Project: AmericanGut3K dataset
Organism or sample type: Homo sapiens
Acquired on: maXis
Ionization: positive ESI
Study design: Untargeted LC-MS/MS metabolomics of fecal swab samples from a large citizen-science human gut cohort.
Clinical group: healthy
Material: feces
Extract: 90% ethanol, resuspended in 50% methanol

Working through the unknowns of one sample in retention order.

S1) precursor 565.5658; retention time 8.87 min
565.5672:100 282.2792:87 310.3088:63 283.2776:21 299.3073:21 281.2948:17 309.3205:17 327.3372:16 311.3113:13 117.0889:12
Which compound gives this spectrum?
Peaks explained: 310.3088 C20H40NO+, 282.2792 C18H36NO+. Ion C36H73N2O2+, likely [M+H]+ of C36H72N2O2; structure open.
Possible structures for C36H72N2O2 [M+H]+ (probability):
N-[2-(hexadecanoylamino)ethyl]octadecanamide, CCCCCCCCCCCCCCCCCC(=O)NCCNC(=O)CCCCCCCCCCCCCCC 21%
N-[4-(hexadecanoylamino)butyl]hexadecanamide, CCCCCCCCCCCCCCCC(=O)NCCCCNC(=O)CCCCCCCCCCCCCCC 11%
other 68%

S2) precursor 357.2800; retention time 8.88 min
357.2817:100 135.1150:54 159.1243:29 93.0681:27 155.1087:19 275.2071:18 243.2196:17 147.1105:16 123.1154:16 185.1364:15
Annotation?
Unassigned.

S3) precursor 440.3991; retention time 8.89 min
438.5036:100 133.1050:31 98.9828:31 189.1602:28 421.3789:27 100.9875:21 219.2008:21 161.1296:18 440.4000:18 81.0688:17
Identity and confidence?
By mass alone: 81.0688 C6H9+.

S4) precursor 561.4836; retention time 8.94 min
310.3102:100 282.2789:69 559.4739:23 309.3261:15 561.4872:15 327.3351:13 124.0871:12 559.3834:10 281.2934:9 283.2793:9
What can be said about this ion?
Tentative composition C36H65O4+. This scan alone may not settle the call.

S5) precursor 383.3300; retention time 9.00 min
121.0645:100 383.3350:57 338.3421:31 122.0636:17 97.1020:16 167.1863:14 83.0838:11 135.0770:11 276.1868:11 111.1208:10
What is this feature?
By mass alone: 121.0645 C8H9O+.

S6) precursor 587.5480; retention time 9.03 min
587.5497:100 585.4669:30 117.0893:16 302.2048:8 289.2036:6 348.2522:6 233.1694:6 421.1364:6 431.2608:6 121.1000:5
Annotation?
Tentative composition C36H72N2NaO2+. Another ion of the same compound would help confirm this.

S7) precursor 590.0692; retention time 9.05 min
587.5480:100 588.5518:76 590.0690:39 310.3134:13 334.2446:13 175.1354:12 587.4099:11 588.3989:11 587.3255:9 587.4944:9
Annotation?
Likely inorganic or metal-containing ion. This scan alone may not settle the call.

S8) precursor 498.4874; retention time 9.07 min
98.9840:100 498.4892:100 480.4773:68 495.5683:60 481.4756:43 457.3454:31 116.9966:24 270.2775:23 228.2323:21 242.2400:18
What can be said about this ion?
Assigned ions: 480.4773 C31H62NO2+, 270.2775 C17H36NO+, 228.2323 C14H30NO+. Tentative composition C31H64NO3+. Some main peaks are unassigned, so the spectrum may be mixed.

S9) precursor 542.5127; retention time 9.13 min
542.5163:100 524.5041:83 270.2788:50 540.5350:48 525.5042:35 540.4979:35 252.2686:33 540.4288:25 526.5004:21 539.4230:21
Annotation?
Unknown.

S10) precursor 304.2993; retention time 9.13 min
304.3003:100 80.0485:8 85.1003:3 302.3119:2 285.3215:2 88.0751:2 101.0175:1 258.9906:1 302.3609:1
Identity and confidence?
Assigned ions: 85.1003 C6H13+, 80.0485 C5H6N+. Tentatively Cetylpyridinium, CCCCCCCCCCCCCCCC[n+]1ccccc1 or a related isomer (C21H38N, [M]+). Class: Pyridines and derivatives.
Possible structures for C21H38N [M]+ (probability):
Cetylpyridinium, CCCCCCCCCCCCCCCC[n+]1ccccc1 61%
1-[(4S)-4-methylpentadecyl]pyridin-1-ium, CCCCCCCCCCCC(C)CCC[n+]1ccccc1 6%
1-(3-methylpentadecyl)pyridin-1-ium, CCCCCCCCCCCCC(C)CC[n+]1ccccc1 3%
other 30%

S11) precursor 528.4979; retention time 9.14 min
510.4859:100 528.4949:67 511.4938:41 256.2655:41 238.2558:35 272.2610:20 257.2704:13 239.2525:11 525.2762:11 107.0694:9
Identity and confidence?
Peaks explained: 510.4859 C32H64NO3+, 107.0694 C4H11O3+. Probably Cer 32:0;O3, C32H65NO4, as [M+H]+.

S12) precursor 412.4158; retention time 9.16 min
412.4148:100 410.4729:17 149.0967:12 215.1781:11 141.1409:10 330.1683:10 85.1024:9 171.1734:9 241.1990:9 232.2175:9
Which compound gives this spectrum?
Tentative composition C26H54NO2+. This scan alone may not settle the call.

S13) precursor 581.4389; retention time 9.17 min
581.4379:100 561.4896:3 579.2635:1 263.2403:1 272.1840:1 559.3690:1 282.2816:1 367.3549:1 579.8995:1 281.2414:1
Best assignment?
Tentative composition C32H62NaO7+. This scan alone may not settle the call.

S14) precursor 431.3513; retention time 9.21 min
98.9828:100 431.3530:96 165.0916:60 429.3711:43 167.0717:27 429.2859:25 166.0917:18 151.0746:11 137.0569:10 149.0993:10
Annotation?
Tentative composition C28H47O3+. This scan alone may not settle the call.

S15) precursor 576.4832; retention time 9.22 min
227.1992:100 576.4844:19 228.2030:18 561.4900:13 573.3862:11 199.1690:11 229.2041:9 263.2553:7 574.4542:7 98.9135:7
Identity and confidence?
Tentative composition C32H66NO7+. This scan alone may not settle the call.

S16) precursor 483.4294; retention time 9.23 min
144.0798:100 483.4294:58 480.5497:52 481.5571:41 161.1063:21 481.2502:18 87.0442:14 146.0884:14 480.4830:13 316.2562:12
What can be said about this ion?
Peaks explained: 161.1063 C10H13N2+, 144.0798 C10H10N+. Likely Tryptamide 482.4, CCCCCCCCCCCCCCCCCCCCCC(=O)NCCc1c[nH]c2ccccc12 or a close isomer (C32H54N2O, [M+H]+). Some main peaks are unassigned, so the spectrum may be mixed.

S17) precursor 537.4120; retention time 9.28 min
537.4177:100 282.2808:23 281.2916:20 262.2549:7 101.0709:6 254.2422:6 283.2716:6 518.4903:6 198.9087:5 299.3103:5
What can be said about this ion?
By mass alone: 101.0709 C4H9N2O+.

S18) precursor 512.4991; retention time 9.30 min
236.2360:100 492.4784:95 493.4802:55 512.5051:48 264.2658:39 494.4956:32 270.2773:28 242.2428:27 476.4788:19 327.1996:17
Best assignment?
Neutral losses: 2 H2O to 476.4788.

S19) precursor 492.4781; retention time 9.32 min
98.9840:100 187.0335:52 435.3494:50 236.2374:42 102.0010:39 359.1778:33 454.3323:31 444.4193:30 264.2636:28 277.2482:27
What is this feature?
Tentative composition C32H62NO2+. This scan alone may not settle the call. Some main peaks are unassigned, so the spectrum may be mixed.

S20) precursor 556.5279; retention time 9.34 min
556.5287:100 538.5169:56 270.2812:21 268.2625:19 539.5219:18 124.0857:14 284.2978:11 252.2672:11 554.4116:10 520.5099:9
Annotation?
Peaks explained: 538.5169 C34H68NO3+, 268.2625 C17H34NO+, 252.2672 C17H34N+. Tentative composition C34H70NO4+.

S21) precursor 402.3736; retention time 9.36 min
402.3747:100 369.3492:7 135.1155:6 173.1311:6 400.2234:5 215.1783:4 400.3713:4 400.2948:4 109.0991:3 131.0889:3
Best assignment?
Ranked ion formulas (unconfirmed): C27H48NO+ (35% of fragment height). By mass alone: 173.1311 C13H17+, 135.1155 C10H15+.

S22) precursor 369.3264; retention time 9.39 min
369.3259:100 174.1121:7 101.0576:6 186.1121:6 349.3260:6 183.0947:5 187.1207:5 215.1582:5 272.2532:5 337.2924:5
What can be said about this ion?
Tentative composition C25H41N2+. This scan alone may not settle the call.

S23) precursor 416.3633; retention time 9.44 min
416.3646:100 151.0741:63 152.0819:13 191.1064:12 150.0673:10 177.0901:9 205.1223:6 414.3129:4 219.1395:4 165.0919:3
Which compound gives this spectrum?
Ranked ion formulas (unconfirmed): C26H46N3O+ (32% of fragment height).

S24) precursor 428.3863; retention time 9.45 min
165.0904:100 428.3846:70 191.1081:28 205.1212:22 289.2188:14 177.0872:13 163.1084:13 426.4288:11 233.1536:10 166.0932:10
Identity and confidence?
Tentative composition C29H50NO+. This scan alone may not settle the call. Some main peaks are unassigned, so the spectrum may be mixed.

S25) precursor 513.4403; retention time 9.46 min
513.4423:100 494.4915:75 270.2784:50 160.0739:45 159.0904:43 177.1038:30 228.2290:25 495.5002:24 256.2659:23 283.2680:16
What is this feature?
The ion is C33H57N2O2+. This scan alone may not settle the call.

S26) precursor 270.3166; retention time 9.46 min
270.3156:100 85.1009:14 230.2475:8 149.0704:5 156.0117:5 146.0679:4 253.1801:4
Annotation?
Tentative composition C18H40N+. This scan alone may not settle the call.

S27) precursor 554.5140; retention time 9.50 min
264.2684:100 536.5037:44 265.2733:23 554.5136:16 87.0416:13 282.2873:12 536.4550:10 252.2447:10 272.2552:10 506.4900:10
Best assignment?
Peaks explained: 536.5037 C34H66NO3+, 506.4900 C33H64NO2+, 264.2684 C18H34N+. Ion C34H68NO4+, likely [M+H]+ of C34H67NO4; structure open.

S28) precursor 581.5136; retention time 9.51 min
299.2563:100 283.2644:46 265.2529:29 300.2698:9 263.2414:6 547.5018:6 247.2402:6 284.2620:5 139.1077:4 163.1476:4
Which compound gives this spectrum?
Tentative composition C36H69O5+.

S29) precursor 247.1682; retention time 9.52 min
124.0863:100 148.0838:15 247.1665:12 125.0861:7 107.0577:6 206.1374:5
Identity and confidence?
Tentative composition C16H23O2+. This scan alone may not settle the call. Some main peaks are unassigned, so the spectrum may be mixed.

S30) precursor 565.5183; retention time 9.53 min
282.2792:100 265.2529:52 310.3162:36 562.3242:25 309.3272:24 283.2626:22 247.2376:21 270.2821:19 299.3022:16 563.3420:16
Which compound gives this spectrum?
Tentative composition C36H69O4+. Some main peaks are unassigned, so the spectrum may be mixed.

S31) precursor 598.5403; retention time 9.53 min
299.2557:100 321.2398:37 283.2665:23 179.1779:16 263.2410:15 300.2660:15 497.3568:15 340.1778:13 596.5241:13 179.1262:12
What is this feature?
Main product ions: 321.2398 C20H33O3+, 299.2557 C18H35O3+, 179.1779 C13H23+. Ion C36H72NO5+, likely [M+NH4]+ of C36H68O5; structure open. Class: Glycerolipids.

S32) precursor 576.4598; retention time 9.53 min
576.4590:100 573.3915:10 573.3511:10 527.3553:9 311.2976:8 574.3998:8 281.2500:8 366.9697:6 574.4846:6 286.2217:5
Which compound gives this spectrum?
Tentative composition C33H63NNaO5+. Another ion of the same compound would help confirm this.

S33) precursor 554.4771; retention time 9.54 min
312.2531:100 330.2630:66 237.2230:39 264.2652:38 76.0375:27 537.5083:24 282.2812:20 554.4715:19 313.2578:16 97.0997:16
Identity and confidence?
Tentative composition C33H64NO5+.

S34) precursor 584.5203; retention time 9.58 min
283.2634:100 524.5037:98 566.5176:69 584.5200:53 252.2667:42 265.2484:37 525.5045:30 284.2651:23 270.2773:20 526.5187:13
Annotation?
Ion C35H70NO5+, likely [M+H]+ of C35H69NO5; structure open. This scan alone may not settle the call.
